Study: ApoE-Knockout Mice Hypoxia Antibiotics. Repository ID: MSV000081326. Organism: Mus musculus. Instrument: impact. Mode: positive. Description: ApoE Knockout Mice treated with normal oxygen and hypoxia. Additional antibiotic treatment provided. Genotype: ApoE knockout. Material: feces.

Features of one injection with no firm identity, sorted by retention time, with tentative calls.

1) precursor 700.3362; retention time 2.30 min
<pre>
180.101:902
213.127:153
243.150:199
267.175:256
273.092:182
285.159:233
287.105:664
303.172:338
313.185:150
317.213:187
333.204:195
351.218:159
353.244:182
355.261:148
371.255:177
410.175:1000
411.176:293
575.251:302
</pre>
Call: Tentative composition C35H50N5O8S+. Confidence 0.78.
Structure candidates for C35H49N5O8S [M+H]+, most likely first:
- CCC1=C(C)C(Cc2[nH]c(Cc3[nH]c(CC4NC(=O)C(C)=C4CC)c(C)c3CCC(=O)O)c(CCC(=O)NCCS(=O)(=O)O)c2C)NC1=O (in silico): 11%
- other: 89%
Assigned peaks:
- m/z 353.244 C19H33N2O4+
- m/z 333.204 C15H29N2O6+
- m/z 303.172 C17H23N2O3+
- m/z 243.150 C15H19N2O+
- m/z 213.127 C15H17O+
- m/z 180.101 C10H14NO2+

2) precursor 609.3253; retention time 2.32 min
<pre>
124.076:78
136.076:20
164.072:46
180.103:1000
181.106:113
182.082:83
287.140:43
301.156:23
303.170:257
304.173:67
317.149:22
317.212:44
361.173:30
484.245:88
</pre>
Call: C33H45N4O7+; most likely C33H44N4O7 as [M+H]+. No structure assigned. Likely class: Tetrapyrroles and derivatives. Confidence 0.85.
Structure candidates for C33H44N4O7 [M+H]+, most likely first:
- CCC1=C(C)C(Cc2[nH]c(Cc3[nH]c(CC4NC(=O)C(C)=C4CCO)c(C)c3CCC(=O)O)c(CCC(=O)O)c2C)NC1=O: 30%
- CC=C1C(=O)NC(Cc2[nH]c(Cc3[nH]c(=CC4NC(=O)C(C)C4CC)c(=CO)c3CCC(=O)O)c(CCC(=O)O)c2C)C1C: 4%
- CCC1C(=O)NC(Cc2[nH]c(Cc3[nH]c(C=C4NC(=O)C(C)C4CC)c(C)c3CCC(=O)O)c(CCC(=O)O)c2C)C1=CO: 4%
- other: 62%
Assigned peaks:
- m/z 484.245 C26H34N3O6+
- m/z 317.212 C20H29O3+
- m/z 303.170 C17H23N2O3+
- m/z 287.140 C16H19N2O3+
- m/z 182.082 C9H12NO3+
- m/z 180.103 C10H14NO2+
- m/z 124.076 C7H10NO+

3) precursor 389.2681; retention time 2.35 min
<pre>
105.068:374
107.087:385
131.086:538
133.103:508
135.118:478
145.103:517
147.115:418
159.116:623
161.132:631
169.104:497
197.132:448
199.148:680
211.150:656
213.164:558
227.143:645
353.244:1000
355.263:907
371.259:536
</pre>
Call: The ion is C24H37O4+. Likely class: Steroids and steroid derivatives. Confidence 0.98.
Assigned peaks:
- m/z 371.259 C24H35O3+ (H2O lost)
- m/z 227.143 C16H19O+
- m/z 213.164 C16H21+
- m/z 211.150 C16H19+
- m/z 199.148 C15H19+
- m/z 197.132 C15H17+
- m/z 161.132 C12H17+
- m/z 135.118 C10H15+
- m/z 131.086 C10H11+
- m/z 107.087 C8H11+

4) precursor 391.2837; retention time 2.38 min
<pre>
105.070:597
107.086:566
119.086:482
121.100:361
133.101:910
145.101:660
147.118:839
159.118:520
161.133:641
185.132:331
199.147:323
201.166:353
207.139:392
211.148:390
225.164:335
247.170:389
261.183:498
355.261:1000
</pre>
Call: The ion is C24H39O4+. Likely class: Steroids and steroid derivatives. Confidence 1.00.
Assigned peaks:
- m/z 247.170 C16H23O2+
- m/z 211.148 C16H19+
- m/z 207.139 C13H19O2+
- m/z 201.166 C15H21+
- m/z 199.147 C15H19+
- m/z 185.132 C14H17+
- m/z 161.133 C12H17+
- m/z 159.118 C12H15+
- m/z 147.118 C11H15+
- m/z 145.101 C11H13+
- m/z 133.101 C10H13+
- m/z 119.086 C9H11+
- m/z 107.086 C8H11+
- m/z 105.070 C8H9+

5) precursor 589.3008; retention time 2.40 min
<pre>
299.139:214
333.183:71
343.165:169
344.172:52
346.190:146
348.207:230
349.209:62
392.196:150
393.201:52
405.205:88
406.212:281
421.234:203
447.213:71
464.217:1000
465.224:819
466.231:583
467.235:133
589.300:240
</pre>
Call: C33H41N4O6+; most likely C33H40N4O6 as [M+H]+. No structure assigned. Likely class: Tetrapyrroles and derivatives. Confidence 0.87.
Structure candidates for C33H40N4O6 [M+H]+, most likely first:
- CC=C1C(=CC2=NC(=Cc3[nH]c(CC4NC(=O)C(CC)=C4C)c(C)c3CCC(=O)O)C(CCC(=O)O)=C2C)NC(=O)C1C (in silico): 13%
- other: 87%
Assigned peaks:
- m/z 589.300 C33H41N4O6+ precursor
- m/z 466.231 C26H32N3O5+
- m/z 465.224 C26H31N3O5+•
- m/z 464.217 C26H30N3O5+
- m/z 421.234 C22H33N2O6+
- m/z 406.212 C24H28N3O3+
- m/z 392.196 C23H26N3O3+
- m/z 348.207 C22H26N3O+
- m/z 343.165 C19H23N2O4+
- m/z 299.139 C17H19N2O3+

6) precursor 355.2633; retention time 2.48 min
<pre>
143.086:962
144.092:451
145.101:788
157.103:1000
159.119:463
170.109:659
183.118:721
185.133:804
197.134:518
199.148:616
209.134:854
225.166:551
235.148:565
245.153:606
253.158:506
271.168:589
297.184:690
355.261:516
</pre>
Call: Tentative formulas, best first: C24H35O2+ 0.77. If C24H35O2+: peaks explained: 297.184 C20H25O2+, 271.168 C18H23O2+, 253.158 C18H21O+, 245.153 C16H21O2+, 225.166 C17H21+, 209.134 C16H17+, 199.148 C15H19+, 197.134 C15H17+, 185.133 C14H17+, 183.118 C14H15+, 157.103 C12H13+, 145.101 C11H13+, 143.086 C11H11+. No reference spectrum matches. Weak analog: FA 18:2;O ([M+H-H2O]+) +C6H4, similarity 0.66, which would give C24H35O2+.

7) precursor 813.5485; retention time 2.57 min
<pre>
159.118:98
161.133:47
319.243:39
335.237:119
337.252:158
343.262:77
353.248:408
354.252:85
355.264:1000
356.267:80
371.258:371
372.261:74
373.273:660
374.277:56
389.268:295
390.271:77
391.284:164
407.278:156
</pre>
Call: Tentative composition C48H77O10+. This scan alone may not settle the call. Confidence 0.87.
Structure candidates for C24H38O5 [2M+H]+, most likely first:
- CC(CCC(=O)O)C1CCC2C3C(O)C(=O)C4CC(O)CCC4(C)C3CCC12C: 11%
- other: 89%
Assigned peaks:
- m/z 407.278 C24H39O5+
- m/z 391.284 C24H39O4+
- m/z 389.268 C24H37O4+
- m/z 373.273 C24H37O3+
- m/z 371.258 C24H35O3+
- m/z 355.264 C24H35O2+
- m/z 353.248 C24H33O2+
- m/z 343.262 C23H35O2+
- m/z 337.252 C24H33O+
- m/z 335.237 C24H31O+
- m/z 161.133 C12H17+
- m/z 159.118 C12H15+

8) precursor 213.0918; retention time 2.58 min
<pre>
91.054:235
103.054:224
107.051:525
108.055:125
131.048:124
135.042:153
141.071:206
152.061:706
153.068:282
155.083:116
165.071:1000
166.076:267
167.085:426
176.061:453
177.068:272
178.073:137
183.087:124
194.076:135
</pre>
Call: Tentative composition C14H13O2+. The call may need more than this one scan.

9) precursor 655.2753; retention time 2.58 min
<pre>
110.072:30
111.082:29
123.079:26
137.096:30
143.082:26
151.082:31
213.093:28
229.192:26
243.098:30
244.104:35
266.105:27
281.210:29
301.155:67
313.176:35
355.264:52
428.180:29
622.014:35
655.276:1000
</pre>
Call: Tentative composition C36H39N4O8+. This scan alone may not settle the call. Confidence 0.83.
Assigned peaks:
- m/z 655.276 C36H39N4O8+ precursor
- m/z 313.176 C15H25N2O5+
- m/z 301.155 C17H21N2O3+
- m/z 244.104 C7H18NO8+
- m/z 243.098 C10H15N2O5+
- m/z 229.192 C12H25N2O2+
- m/z 213.093 C14H13O2+
- m/z 143.082 C6H11N2O2+
- m/z 137.096 C9H13O+
- m/z 123.079 C6H9N3+•
- m/z 111.082 C7H11O+
- m/z 110.072 C5H8N3+

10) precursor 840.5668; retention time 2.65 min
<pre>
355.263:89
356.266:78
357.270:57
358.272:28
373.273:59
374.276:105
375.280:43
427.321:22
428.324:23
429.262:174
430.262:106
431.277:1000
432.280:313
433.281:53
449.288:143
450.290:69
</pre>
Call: Tentative composition C48H80NaO10+. The selected precursor is its M+1 isotope peak. Confidence 0.89.

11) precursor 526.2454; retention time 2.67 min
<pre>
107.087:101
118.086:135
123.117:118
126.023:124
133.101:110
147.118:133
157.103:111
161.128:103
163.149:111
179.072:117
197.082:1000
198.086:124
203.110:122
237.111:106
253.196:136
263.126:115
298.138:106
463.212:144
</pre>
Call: By mass alone: 163.149 C12H19+, 157.103 C12H13+, 147.118 C11H15+, 133.101 C10H13+, 123.117 C9H15+, 118.086 C5H12NO2+, 107.087 C8H11+. No formula scored well. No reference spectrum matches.

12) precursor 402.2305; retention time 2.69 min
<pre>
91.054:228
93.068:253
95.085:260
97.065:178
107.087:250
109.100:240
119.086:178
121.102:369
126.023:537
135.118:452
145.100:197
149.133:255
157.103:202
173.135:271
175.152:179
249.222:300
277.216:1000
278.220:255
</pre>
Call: A weak lead: FA 18:3;O amide of taurine, C20H35NO5S, [M+H]+. Confidence 0.59.
Assigned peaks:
- m/z 277.216 C18H29O2+
- m/z 249.222 C17H29O+
- m/z 175.152 C10H23S+
- m/z 173.135 C10H21S+
- m/z 149.133 C11H17+
- m/z 135.118 C10H15+
- m/z 126.023 C2H8NO3S+
- m/z 121.102 C9H13+
- m/z 119.086 C9H11+
- m/z 107.087 C8H11+
- m/z 97.065 C6H9O+
- m/z 95.085 C7H11+
- m/z 91.054 C7H7+

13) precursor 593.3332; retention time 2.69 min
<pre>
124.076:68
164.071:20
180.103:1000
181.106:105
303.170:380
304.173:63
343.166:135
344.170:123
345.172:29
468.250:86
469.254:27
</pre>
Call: Tentatively Urobilinogen, CCC1=C(C)C(Cc2[nH]c(Cc3[nH]c(CC4NC(=O)C(C)=C4CC)c(C)c3CCC(=O)O)c(CCC(=O)O)c2C)NC1=O (C33H44N4O6, [M+H]+). Likely class: Tetrapyrroles and derivatives. Confidence 0.65.
Structure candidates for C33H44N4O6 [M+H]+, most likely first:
- Urobilinogen, CCC1=C(C)C(Cc2[nH]c(Cc3[nH]c(CC4NC(=O)C(C)=C4CC)c(C)c3CCC(=O)O)c(CCC(=O)O)c2C)NC1=O: 65%
- CCC1=C(C)C(Cc2[nH]c(Cc3[nH]c(CC4NC(=O)C(CC)=C4C)c(C)c3CCC(=O)O)c(CCC(=O)O)c2C)NC1=O: 6%
- other: 29%
Assigned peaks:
- m/z 468.250 C26H34N3O5+
- m/z 344.170 C14H24N4O6+•
- m/z 343.166 C19H23N2O4+
- m/z 303.170 C17H23N2O3+
- m/z 180.103 C10H14NO2+
- m/z 124.076 C7H10NO+

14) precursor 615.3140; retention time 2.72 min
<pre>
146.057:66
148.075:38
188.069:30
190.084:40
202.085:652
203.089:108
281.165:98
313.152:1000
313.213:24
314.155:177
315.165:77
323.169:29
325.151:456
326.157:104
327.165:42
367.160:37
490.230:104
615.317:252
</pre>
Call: Tentatively Urobilinogen, CCC1=C(C)C(Cc2[nH]c(Cc3[nH]c(CC4NC(=O)C(C)=C4CC)c(C)c3CCC(=O)O)c(CCC(=O)O)c2C)NC1=O (C33H44N4O6, [M+Na]+). Likely class: Tetrapyrroles and derivatives. Confidence 0.55.
Structure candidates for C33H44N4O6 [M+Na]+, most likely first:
- Urobilinogen, CCC1=C(C)C(Cc2[nH]c(Cc3[nH]c(CC4NC(=O)C(C)=C4CC)c(C)c3CCC(=O)O)c(CCC(=O)O)c2C)NC1=O: 55%
- CCC1=C(C)C(Cc2[nH]c(Cc3[nH]c(CC4NC(=O)C(CC)=C4C)c(C)c3CCC(=O)O)c(CCC(=O)O)c2C)NC1=O: 16%
- other: 29%
Assigned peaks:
- m/z 615.317 C33H44N4NaO6+ precursor
- m/z 490.230 C26H33N3NaO5+
- m/z 315.165 C11H24N4NaO5+
- m/z 202.085 C10H13NNaO2+
- m/z 190.084 C9H13NNaO2+
- m/z 146.057 C4H8N3O3+

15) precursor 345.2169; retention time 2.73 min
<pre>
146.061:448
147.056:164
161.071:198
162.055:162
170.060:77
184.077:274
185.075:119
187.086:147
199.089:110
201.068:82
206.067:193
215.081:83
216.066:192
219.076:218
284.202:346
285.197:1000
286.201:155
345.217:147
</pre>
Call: C20H29N2O3+; most likely C20H28N2O3 as [M+H]+. No structure assigned. Confidence 0.83.
Assigned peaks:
- m/z 345.217 C20H29N2O3+ precursor
- m/z 285.197 C18H25N2O+ (C2H4O2 lost)
- m/z 284.202 C19H26NO+ (CH3NO2 lost)
- m/z 219.076 C11H11N2O3+
- m/z 216.066 C12H10NO3+
- m/z 215.081 C12H11N2O2+
- m/z 201.068 C11H9N2O2+
- m/z 187.086 C11H11N2O+
- m/z 184.077 C12H10NO+
- m/z 170.060 C11H8NO+
- m/z 162.055 C9H8NO2+
- m/z 161.071 C9H9N2O+
- m/z 147.056 C8H7N2O+
- m/z 146.061 C9H8NO+

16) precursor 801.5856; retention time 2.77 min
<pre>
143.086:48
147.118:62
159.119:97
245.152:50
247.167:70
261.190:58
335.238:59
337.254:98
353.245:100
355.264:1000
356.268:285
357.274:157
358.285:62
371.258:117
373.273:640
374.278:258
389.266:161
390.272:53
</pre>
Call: Tentative composition C48H81O9+. This scan alone may not settle the call. Confidence 0.73.
Structure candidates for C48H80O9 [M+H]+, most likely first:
- CC(CCC(=O)O)C1CCC(C)C2C(O)CC3CC(OC(=O)CCC(C)C4CCC5C6C(O)CC7CC(O)CCC7(C)C6CC(O)C45C)CCC3(C)C2CC(O)C1: 25%
- other: 75%
Assigned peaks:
- m/z 373.273 C24H37O3+
- m/z 371.258 C24H35O3+
- m/z 355.264 C24H35O2+
- m/z 337.254 C24H33O+
- m/z 335.238 C24H31O+
- m/z 147.118 C11H15+
- m/z 143.086 C11H11+

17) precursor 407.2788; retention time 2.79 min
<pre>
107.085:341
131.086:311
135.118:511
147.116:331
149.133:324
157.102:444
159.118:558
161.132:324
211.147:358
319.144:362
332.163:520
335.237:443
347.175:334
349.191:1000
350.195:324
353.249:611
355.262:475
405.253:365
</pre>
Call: C24H39O5+; most likely C24H38O5 as [M+H]+. No structure assigned.

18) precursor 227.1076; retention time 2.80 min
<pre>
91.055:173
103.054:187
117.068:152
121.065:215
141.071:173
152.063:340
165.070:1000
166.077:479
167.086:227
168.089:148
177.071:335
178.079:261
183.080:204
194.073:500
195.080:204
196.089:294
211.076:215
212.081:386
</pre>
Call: Tentatively Pinosylvin methyl ether, COc1cc(O)cc(C=Cc2ccccc2)c1 (C15H14O2, [M+H]+). Likely class: Stilbenes. Confidence 0.60.
Structure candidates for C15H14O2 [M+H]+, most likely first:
- Pinosylvin methyl ether, COc1cc(O)cc(C=Cc2ccccc2)c1: 60%
- 5-methoxy-2-[(E)-2-phenylethenyl]phenol, COc1ccc(C=Cc2ccccc2)c(O)c1: 6%
- other: 34%
Assigned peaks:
- m/z 211.076 C14H11O2+ (CH4 lost)
- m/z 196.089 C14H12O+•
- m/z 195.080 C14H11O+ (CH4O lost)
- m/z 194.073 C14H10O+•
- m/z 183.080 C13H11O+ (C2H4O lost)
- m/z 178.079 C14H10+•
- m/z 177.071 C14H9+ (CH6O2 lost)
- m/z 167.086 C13H11+ (C2H4O2 lost)
- m/z 166.077 C13H10+•
- m/z 165.070 C13H9+ (C2H6O2 lost)
- m/z 152.063 C12H8+•
- m/z 141.071 C11H9+ (C4H6O2 lost)
- m/z 121.065 C8H9O+
- m/z 103.054 C8H7+
- m/z 91.055 C7H7+

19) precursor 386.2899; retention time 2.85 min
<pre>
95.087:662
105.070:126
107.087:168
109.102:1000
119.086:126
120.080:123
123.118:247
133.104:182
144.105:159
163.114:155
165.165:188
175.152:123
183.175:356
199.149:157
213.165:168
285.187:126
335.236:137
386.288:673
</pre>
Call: By mass alone: 165.165 C12H21+, 123.118 C9H15+, 120.080 C8H10N+, 119.086 C9H11+, 109.102 C8H13+, 107.087 C8H11+, 105.070 C8H9+, 95.087 C7H11+. No formula scored well. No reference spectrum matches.

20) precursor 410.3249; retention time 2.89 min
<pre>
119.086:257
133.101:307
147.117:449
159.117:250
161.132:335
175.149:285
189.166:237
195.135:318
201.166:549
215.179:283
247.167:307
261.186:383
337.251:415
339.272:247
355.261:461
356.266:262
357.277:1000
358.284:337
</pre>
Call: Likely Deoxycholic acid, CC(CCC(=O)O)C1CCC2C3CCC4CC(O)CCC4(C)C3CC(O)C12C or a close isomer (C24H40O4, [M+NH4]+).

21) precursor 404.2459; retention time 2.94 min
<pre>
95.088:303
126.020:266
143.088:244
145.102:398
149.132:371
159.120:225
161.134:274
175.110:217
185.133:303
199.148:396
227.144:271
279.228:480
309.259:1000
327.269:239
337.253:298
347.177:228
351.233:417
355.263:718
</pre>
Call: The ion is C20H38NO5S+. This scan alone may not settle the call.

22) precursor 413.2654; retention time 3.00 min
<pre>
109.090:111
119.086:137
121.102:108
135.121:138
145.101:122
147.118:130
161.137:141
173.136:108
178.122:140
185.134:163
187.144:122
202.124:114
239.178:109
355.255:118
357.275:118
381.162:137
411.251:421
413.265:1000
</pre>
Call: C24H38NaO4+; most likely C24H38O4 as [M+Na]+. No structure assigned.

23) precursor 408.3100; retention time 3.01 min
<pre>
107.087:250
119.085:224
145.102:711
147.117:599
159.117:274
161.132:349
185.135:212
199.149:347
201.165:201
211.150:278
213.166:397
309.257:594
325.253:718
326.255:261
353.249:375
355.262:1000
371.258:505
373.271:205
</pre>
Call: Likely 12-Ketolithocholic acid, CC(CCC(=O)O)C1CCC2C3CCC4CC(O)CCC4(C)C3CC(=O)C12C or a close isomer (C24H38O4, [M+NH4]+). Likely class: Steroids and steroid derivatives. Confidence 0.86.
Structure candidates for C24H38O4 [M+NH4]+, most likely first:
- 12-Ketolithocholic acid, CC(CCC(=O)O)C1CCC2C3CCC4CC(O)CCC4(C)C3CC(=O)C12C: 39%
- 7alpha-hydroxy-3-oxo-5beta-cholan-24-oate, CC(CCC(=O)O)C1CCC2C3C(O)CC4CC(=O)CCC4(C)C3CCC12C: 8%
- 7beta-Hydroxy-12-oxo-5beta-cholan-24-oic Acid, CC(CCC(=O)O)C1CCC2C3C(O)CC4CCCCC4(C)C3CC(=O)C12C: 5%
- CC(CCC(=O)O)C1CCC2C3CC(=O)C4CC(O)CCC4(C)C3CCC12C: 3%
- other: 45%
Assigned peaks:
- m/z 355.262 C24H35O2+ (2 H2O + NH3 lost)
- m/z 325.253 C23H33O+ (CH9NO3 lost)
- m/z 309.257 C23H33+ (CH9NO4 lost)
- m/z 211.150 C16H19+
- m/z 201.165 C15H21+
- m/z 199.149 C15H19+
- m/z 161.132 C12H17+
- m/z 159.117 C12H15+
- m/z 147.117 C11H15+
- m/z 145.102 C11H13+
- m/z 119.085 C9H11+

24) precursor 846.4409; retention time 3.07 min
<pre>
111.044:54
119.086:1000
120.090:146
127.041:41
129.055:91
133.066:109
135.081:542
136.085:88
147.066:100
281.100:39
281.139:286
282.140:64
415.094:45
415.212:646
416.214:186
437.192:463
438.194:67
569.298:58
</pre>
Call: Tentative composition C48H64NO12+. This ion alone may not settle the call. Confidence 0.70.
Assigned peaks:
- m/z 569.298 C29H45O11+
- m/z 437.192 C33H25O+
- m/z 415.212 C24H31O6+
- m/z 281.139 C15H21O5+
- m/z 147.066 C6H11O4+
- m/z 135.081 C9H11O+
- m/z 129.055 C6H9O3+
- m/z 119.086 C9H11+
- m/z 111.044 C6H7O2+

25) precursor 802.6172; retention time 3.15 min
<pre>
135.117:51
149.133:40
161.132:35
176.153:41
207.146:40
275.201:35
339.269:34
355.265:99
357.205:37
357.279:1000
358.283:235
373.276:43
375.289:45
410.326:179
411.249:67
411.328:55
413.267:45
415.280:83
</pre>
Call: Likely Deoxycholic acid, CC(CCC(=O)O)C1CCC2C3CCC4CC(O)CCC4(C)C3CC(O)C12C or a close isomer (C24H40O4, [2M+NH4]+). Likely class: Steroids and steroid derivatives. This ion alone may not settle the call. Confidence 0.80.
Assigned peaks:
- m/z 413.267 C26H37O4+
- m/z 410.326 C24H44NO4+
- m/z 375.289 C24H39O3+
- m/z 373.276 C24H37O3+
- m/z 357.279 C24H37O2+
- m/z 355.265 C24H35O2+
- m/z 135.117 C10H15+
